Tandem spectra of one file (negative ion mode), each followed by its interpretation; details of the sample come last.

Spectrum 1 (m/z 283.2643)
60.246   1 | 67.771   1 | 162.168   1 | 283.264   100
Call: Ion formula C18H35O2-; adduct and structure open. This scan alone may not settle the call. It comes off at 1.0 min. Energy setting: 77.

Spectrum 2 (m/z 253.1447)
87.620   11 | 209.155   100 [C13H21O2-]
Call: Ion C14H21O4-, likely [M-H]- of C14H22O4; structure open. This scan alone may not settle the call. The spectrum may be mixed. It comes off at 1.1 min. Energy setting: 77.
Possible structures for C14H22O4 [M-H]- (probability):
- C=C1C(=O)OC(CCCCCCCC)C1C(=O)O 0.32
- 4-methyl-2-octyl-5-oxo-2H-furan-3-carboxylic acid, CCCCCCCCC1OC(=O)C(C)=C1C(=O)O 0.05
- none of these 0.63

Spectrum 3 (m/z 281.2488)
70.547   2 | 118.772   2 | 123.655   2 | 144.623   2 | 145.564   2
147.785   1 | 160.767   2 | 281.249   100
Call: Ion formula C18H33O2-; adduct and structure open. This scan alone may not settle the call. It comes off at 1.1 min. Energy setting: 77.

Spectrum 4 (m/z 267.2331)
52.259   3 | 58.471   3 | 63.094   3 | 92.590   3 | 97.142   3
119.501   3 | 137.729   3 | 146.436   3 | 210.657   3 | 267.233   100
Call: Ion formula C17H31O2-; adduct and structure open. This scan alone may not settle the call. It comes off at 1.0 min. Energy setting: 77.

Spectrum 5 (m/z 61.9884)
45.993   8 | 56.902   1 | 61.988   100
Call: Ion formula NO3-; adduct and structure open. Possibly formed in the source. It comes off at 1.0 min. Energy setting: 77.

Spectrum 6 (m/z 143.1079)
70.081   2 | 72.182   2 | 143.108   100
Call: Ion formula C8H15O2-; adduct and structure open. This scan alone may not settle the call. It comes off at 1.1 min. Energy setting: 77.

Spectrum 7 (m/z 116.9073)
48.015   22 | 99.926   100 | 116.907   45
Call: Ion formula CCl3-; adduct and structure open. This scan alone may not settle the call. It comes off at 1.1 min. Energy setting: 77.

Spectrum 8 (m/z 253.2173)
55.579   3 | 61.816   4 | 80.226   4 | 89.416   3 | 134.839   3
209.155   39 [C13H21O2-] | 253.217   100 [C16H29O2- precursor]
Call: Ion C16H29O2-, likely [M-H]- of C16H30O2; structure open. This scan alone may not settle the call. It comes off at 1.1 min. Energy setting: 77.

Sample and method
Source: Escherichia coli
Mass spectrometer: Thermo Orbitrap Exploris 240
Strain: clinical isolate
Dose: 4x MIC
Material: bacterial cell pellet
Time: 4 h
Study: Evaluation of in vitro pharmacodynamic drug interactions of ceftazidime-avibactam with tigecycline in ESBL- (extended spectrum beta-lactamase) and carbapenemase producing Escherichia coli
